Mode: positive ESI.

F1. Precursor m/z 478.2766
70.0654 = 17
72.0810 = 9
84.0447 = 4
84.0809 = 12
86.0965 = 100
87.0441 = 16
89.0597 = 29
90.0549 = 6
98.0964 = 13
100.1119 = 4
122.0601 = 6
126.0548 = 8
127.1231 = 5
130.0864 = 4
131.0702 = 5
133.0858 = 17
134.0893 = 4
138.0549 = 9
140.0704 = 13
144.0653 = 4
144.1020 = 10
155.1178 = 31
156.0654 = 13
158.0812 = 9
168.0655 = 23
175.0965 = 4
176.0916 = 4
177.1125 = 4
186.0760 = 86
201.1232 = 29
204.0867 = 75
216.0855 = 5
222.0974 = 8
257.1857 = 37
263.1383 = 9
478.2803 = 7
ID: Fragments with one fitting formula: 168.0655 C8H10NO3+, 158.0812 C7H12NO3+, 156.0654 C7H10NO3+, 155.1178 C8H15N2O+, 144.1020 C7H14NO2+, 140.0704 C7H10NO2+, 138.0549 C7H8NO2+, 131.0702 C6H11O3+, 126.0548 C6H8NO2+, 122.0601 C7H8NO+, 98.0964 C6H12N+, 90.0549 C3H8NO2+, 89.0597 C4H9O2+, 87.0441 C4H7O2+, 86.0965 C5H12N+, 84.0809 C5H10N+, 72.0810 C4H10N+, 70.0654 C4H8N+. Commonly read as 89.0597 (polyethylene glycol unit), 86.0965 (leucine or isoleucine immonium), 70.0654 (proline immonium), though other structures fit. Elutes at 151 s.

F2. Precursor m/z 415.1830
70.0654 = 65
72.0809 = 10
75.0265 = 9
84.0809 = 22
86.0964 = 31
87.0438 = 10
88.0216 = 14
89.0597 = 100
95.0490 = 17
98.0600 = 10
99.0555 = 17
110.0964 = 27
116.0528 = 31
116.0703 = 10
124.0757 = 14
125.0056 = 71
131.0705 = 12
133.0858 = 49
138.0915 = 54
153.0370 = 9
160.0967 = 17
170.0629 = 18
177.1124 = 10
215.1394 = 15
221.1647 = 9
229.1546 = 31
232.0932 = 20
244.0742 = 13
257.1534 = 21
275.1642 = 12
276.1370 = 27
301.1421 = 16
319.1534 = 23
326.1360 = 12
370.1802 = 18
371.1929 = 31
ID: Neutral losses: CO2 to 371.1929. Fragments with one fitting formula: 160.0967 C7H14NO3+, 138.0915 C8H12NO+, 131.0705 C6H11O3+, 124.0757 C7H10NO+, 116.0703 C5H10NO2+, 110.0964 C7H12N+, 99.0555 C4H7N2O+, 98.0600 C5H8NO+, 95.0490 C6H7O+, 89.0597 C4H9O2+, 87.0438 C4H7O2+, 86.0964 C5H12N+, 84.0809 C5H10N+, 72.0809 C4H10N+, 70.0654 C4H8N+. Commonly read as 89.0597 (polyethylene glycol unit), 86.0964 (leucine or isoleucine immonium), 84.0809 (lysine or pipecolate immonium), though other structures fit. Elutes at 101 s.

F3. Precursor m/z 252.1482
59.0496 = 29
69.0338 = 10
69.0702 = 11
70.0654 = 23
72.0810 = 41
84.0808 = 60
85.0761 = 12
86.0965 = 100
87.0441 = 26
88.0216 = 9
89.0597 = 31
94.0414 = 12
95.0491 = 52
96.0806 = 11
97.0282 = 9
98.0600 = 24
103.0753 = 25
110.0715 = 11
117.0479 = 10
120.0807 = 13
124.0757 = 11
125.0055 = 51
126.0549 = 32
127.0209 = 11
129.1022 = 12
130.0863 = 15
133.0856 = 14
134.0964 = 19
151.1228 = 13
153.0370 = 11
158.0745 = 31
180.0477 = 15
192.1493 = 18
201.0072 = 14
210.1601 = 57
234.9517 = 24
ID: Fragments with one fitting formula: 151.1228 C9H15N2+, 134.0964 C9H12N+, 130.0863 C6H12NO2+, 129.1022 C6H13N2O+, 120.0807 C8H10N+, 103.0753 C5H11O2+, 96.0806 C6H10N+, 89.0597 C4H9O2+, 87.0441 C4H7O2+, 86.0965 C5H12N+, 85.0761 C4H9N2+, 84.0808 C5H10N+, 72.0810 C4H10N+, 70.0654 C4H8N+, 69.0702 C5H9+, 59.0496 C3H7O+. Commonly read as 89.0597 (polyethylene glycol unit), 86.0965 (leucine or isoleucine immonium), 84.0808 (lysine or pipecolate immonium), though other structures fit. Elutes at 115 s.

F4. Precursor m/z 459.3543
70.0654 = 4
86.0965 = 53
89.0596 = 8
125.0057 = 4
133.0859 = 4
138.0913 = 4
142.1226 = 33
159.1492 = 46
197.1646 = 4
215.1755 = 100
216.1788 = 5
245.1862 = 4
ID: Fragments with one fitting formula: 159.1492 C8H19N2O+, 142.1226 C8H16NO+, 89.0596 C4H9O2+, 86.0965 C5H12N+. Commonly read as 86.0965 (leucine or isoleucine immonium), though other structures fit. Candidate ion formulas, none certain: C23H47N4O5+ (score 0.29, explains 90%). Elutes at 121 s.

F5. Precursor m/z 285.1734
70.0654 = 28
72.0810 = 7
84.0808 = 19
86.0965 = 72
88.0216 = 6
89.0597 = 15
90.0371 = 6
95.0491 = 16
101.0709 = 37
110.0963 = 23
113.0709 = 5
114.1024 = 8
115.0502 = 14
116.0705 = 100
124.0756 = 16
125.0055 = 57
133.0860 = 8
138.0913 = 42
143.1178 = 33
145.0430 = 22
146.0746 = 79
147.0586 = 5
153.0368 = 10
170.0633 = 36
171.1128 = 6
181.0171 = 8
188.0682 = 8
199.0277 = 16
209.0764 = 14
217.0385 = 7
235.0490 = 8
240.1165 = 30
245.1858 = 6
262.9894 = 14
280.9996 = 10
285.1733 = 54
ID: Tentative composition C11H26NO7+. The selected precursor is its M+1 isotope peak. Elutes at 113 s.

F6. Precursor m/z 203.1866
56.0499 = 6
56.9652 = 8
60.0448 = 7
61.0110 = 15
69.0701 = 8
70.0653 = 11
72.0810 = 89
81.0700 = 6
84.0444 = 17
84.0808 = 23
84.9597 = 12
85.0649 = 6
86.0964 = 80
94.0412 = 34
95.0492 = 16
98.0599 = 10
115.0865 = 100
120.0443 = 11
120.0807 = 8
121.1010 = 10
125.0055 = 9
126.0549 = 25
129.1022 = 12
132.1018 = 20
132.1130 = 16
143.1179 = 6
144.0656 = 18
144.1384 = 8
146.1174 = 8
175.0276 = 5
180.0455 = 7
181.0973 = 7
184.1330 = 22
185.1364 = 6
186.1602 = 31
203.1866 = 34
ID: Tentative composition C9H23N4O+. Confidence 0.53. Elutes at 112 s.
Peak formulas, by exact mass: 203.1866: C9H23N4O+ (precursor) | 186.1602: C9H20N3O+ (NH3 lost) | 144.1384: C8H18NO+ (CH5N3 lost) | 143.1179: C7H15N2O+ (C2H8N2 lost) | 132.1130: C5H14N3O+ (C4H9N lost) | 129.1022: C6H13N2O+ (C3H10N2 lost) | 115.0865: C5H11N2O+ (C4H12N2 lost) | 98.0599: C5H8NO+ | 95.0492: C6H7O+ | 94.0412: C6H6O+• | 86.0964: C5H12N+ | 85.0649: C5H9O+ | 84.0808: C5H10N+ | 84.0444: C4H6NO+ | 81.0700: C6H9+ | 72.0810: C4H10N+ | 70.0653: C4H8N+ | 69.0701: C5H9+ | 60.0448: C2H6NO+ | 56.0499: C3H6N+

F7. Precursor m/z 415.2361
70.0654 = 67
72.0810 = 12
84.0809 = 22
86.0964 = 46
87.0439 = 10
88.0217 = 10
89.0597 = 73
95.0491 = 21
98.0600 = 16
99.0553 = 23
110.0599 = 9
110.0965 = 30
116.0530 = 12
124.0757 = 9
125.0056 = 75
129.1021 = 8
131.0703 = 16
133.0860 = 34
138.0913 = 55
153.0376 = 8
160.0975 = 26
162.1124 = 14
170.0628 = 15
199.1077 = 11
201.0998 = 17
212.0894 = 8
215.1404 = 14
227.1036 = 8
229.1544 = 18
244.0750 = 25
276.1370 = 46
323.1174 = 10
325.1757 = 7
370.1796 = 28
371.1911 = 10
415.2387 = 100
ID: Neutral losses: C2H7N to 370.1796. Fragments with one fitting formula: 162.1124 C7H16NO3+, 160.0975 C7H14NO3+, 138.0913 C8H12NO+, 131.0703 C6H11O3+, 129.1021 C6H13N2O+, 124.0757 C7H10NO+, 110.0965 C7H12N+, 110.0599 C6H8NO+, 99.0553 C4H7N2O+, 98.0600 C5H8NO+, 95.0491 C6H7O+, 89.0597 C4H9O2+, 87.0439 C4H7O2+, 86.0964 C5H12N+, 84.0809 C5H10N+, 72.0810 C4H10N+, 70.0654 C4H8N+. Commonly read as 89.0597 (polyethylene glycol unit), 86.0964 (leucine or isoleucine immonium), 84.0809 (lysine or pipecolate immonium), though other structures fit. Elutes at 110 s.

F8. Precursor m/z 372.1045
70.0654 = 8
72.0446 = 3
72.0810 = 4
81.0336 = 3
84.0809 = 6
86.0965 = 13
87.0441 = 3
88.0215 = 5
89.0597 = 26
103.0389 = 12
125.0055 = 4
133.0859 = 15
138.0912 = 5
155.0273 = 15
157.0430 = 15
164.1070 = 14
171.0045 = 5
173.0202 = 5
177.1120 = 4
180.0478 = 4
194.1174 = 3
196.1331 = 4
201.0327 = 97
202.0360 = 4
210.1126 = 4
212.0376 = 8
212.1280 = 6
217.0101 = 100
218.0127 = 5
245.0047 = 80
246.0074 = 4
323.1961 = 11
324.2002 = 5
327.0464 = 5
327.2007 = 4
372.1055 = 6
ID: Fragments with one fitting formula: 164.1070 C10H14NO+, 138.0912 C8H12NO+, 103.0389 C4H7O3+, 89.0597 C4H9O2+, 86.0965 C5H12N+, 84.0809 C5H10N+, 70.0654 C4H8N+. Commonly read as 89.0597 (polyethylene glycol unit), though other structures fit. Candidate ion formulas, none certain: C15H22N3O4S2+ (score 0.45, explains 93%); C17H19NNaO7+ (score 0.13, explains 77%). Elutes at 137 s.

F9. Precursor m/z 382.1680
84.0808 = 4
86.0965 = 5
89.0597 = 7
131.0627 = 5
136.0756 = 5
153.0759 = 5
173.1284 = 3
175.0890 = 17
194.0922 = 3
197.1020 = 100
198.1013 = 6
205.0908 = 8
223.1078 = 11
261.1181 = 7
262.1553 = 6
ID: Fragments with one fitting formula: 153.0759 C5H13O5+, 89.0597 C4H9O2+. Elutes at 144 s.

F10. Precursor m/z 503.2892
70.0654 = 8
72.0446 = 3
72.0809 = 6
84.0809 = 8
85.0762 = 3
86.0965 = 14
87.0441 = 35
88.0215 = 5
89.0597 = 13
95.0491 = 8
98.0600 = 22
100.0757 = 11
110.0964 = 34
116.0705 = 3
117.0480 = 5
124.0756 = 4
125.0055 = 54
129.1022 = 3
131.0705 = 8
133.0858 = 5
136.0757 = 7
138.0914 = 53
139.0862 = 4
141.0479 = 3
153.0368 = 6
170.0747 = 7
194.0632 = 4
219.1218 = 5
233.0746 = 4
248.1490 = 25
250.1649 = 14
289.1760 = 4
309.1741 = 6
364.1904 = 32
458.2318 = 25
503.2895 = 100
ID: Tentative composition C21H44NO12+. The selected precursor is its M+1 isotope peak. Confidence 0.59. Elutes at 139 s.

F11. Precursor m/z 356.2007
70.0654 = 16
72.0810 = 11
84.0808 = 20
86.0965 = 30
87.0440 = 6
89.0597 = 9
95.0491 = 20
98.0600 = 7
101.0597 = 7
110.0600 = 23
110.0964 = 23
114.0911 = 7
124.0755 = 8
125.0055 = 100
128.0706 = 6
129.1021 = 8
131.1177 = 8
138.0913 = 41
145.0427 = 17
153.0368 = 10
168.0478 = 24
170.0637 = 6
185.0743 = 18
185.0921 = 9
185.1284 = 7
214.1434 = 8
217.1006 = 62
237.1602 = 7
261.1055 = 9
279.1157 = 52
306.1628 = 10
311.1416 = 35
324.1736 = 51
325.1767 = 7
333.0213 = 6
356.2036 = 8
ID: Neutral losses: CH4O to 324.1736. Fragments with one fitting formula: 138.0913 C8H12NO+, 131.1177 C6H15N2O+, 129.1021 C6H13N2O+, 128.0706 C6H10NO2+, 124.0755 C7H10NO+, 114.0911 C6H12NO+, 110.0964 C7H12N+, 110.0600 C6H8NO+, 101.0597 C5H9O2+, 98.0600 C5H8NO+, 95.0491 C6H7O+, 89.0597 C4H9O2+, 87.0440 C4H7O2+, 86.0965 C5H12N+, 84.0808 C5H10N+, 72.0810 C4H10N+, 70.0654 C4H8N+. Commonly read as 86.0965 (leucine or isoleucine immonium), 84.0808 (lysine or pipecolate immonium), 70.0654 (proline immonium), though other structures fit. Candidate ion formulas, none certain: C17H30N3O3S+ (score 0.11, explains 100%). Elutes at 137 s.

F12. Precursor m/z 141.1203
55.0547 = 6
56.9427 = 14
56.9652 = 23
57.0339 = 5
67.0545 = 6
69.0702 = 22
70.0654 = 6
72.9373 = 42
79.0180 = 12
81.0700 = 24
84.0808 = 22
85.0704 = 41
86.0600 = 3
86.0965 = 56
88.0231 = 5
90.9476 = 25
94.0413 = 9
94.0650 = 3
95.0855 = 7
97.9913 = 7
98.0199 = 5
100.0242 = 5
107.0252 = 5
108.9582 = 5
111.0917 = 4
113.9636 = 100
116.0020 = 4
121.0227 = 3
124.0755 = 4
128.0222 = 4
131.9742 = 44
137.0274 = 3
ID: Not annotated. Elutes at 135 s.

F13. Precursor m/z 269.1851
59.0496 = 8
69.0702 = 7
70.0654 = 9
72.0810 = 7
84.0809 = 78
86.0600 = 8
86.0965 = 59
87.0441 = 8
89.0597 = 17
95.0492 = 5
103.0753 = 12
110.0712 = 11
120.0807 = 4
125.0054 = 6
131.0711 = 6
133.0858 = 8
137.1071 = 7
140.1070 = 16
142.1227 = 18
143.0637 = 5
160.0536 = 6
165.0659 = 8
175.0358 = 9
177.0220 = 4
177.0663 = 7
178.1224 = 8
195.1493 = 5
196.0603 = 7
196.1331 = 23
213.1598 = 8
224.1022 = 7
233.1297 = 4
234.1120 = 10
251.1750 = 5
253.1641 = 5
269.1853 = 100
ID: Tentative composition C14H25N2O3+. This scan alone may not settle the call. Confidence 0.73. Elutes at 122 s.
Peak formulas, by exact mass: 269.1853: C14H25N2O3+ (precursor) | 251.1750: C14H23N2O2+ (H2O lost) | 213.1598: C11H21N2O2+ (C3H4O lost) | 196.1331: C11H18NO2+ (C3H7NO lost) | 195.1493: C11H19N2O+ (C3H6O2 lost) | 178.1224: C11H16NO+ (C3H9NO2 lost) | 142.1227: C8H16NO+ | 140.1070: C8H14NO+ | 137.1071: C8H13N2+ | 131.0711: C6H11O3+ | 120.0807: C8H10N+ | 103.0753: C5H11O2+ | 95.0492: C6H7O+ | 87.0441: C4H7O2+ | 86.0965: C5H12N+ | 86.0600: C4H8NO+ | 84.0809: C5H10N+ | 72.0810: C4H10N+ | 70.0654: C4H8N+ | 69.0702: C5H9+ | 59.0496: C3H7O+

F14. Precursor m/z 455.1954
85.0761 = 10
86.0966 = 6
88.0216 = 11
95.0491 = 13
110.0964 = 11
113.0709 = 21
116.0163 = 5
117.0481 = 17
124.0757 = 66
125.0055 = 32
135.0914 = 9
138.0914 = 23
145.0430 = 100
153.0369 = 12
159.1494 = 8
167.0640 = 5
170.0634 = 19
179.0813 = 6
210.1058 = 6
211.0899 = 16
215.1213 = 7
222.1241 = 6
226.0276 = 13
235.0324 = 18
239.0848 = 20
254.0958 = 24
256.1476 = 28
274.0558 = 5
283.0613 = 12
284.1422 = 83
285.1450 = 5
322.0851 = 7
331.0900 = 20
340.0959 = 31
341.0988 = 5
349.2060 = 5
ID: Fragments with one fitting formula: 159.1494 C8H19N2O+, 138.0914 C8H12NO+, 135.0914 C8H11N2+, 124.0757 C7H10NO+, 113.0709 C5H9N2O+, 110.0964 C7H12N+, 95.0491 C6H7O+, 86.0966 C5H12N+, 85.0761 C4H9N2+. Candidate ion formulas, none certain: C20H31N4O6S+ (score 0.25, explains 96%). Elutes at 97 s.

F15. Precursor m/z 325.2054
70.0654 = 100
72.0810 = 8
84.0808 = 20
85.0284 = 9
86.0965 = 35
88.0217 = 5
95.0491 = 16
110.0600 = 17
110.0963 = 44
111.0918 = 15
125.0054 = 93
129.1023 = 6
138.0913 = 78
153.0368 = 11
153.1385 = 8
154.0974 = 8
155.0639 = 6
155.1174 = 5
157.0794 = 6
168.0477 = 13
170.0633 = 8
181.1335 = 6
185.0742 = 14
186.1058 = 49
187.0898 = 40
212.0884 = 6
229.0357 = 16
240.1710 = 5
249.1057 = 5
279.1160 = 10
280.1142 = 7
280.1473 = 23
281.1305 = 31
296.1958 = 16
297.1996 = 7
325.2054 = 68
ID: Neutral losses: C2H7N to 280.1473. Fragments with one fitting formula: 154.0974 C7H12N3O+, 153.1385 C9H17N2+, 138.0913 C8H12NO+, 129.1023 C6H13N2O+, 111.0918 C6H11N2+, 110.0963 C7H12N+, 110.0600 C6H8NO+, 95.0491 C6H7O+, 86.0965 C5H12N+, 85.0284 C4H5O2+, 84.0808 C5H10N+, 72.0810 C4H10N+, 70.0654 C4H8N+. Commonly read as 86.0965 (leucine or isoleucine immonium), 84.0808 (lysine or pipecolate immonium), 70.0654 (proline immonium), though other structures fit. Candidate ion formulas, none certain: C16H29N4OS+ (score 0.28, explains 81%). Elutes at 105 s.

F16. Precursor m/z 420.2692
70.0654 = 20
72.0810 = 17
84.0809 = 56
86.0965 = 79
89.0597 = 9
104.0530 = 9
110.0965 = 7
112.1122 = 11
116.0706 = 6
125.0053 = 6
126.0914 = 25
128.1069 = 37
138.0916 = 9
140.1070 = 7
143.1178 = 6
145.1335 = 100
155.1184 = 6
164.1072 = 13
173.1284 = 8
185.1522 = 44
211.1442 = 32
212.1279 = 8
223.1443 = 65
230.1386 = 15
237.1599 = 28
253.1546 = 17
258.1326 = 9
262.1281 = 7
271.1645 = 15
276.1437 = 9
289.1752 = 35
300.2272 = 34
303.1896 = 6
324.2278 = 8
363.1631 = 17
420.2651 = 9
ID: Fragments with one fitting formula: 173.1284 C8H17N2O2+, 164.1072 C10H14NO+, 155.1184 C8H15N2O+, 145.1335 C7H17N2O+, 143.1178 C7H15N2O+, 140.1070 C8H14NO+, 138.0916 C8H12NO+, 128.1069 C7H14NO+, 126.0914 C7H12NO+, 116.0706 C5H10NO2+, 112.1122 C7H14N+, 110.0965 C7H12N+, 89.0597 C4H9O2+, 86.0965 C5H12N+, 84.0809 C5H10N+, 72.0810 C4H10N+, 70.0654 C4H8N+. Commonly read as 86.0965 (leucine or isoleucine immonium), 84.0809 (lysine or pipecolate immonium), 70.0654 (proline immonium), though other structures fit. Elutes at 141 s.

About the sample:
Organism or sample type: Homo sapiens
Mass spectrometer: Q Exactive
Study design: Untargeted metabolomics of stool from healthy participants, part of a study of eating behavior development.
Material: stool
Method: C18 RP-UHPLC, Q Exactive, positive mode
Extract: ethanol-water (9:1)
Clinical group: healthy
Data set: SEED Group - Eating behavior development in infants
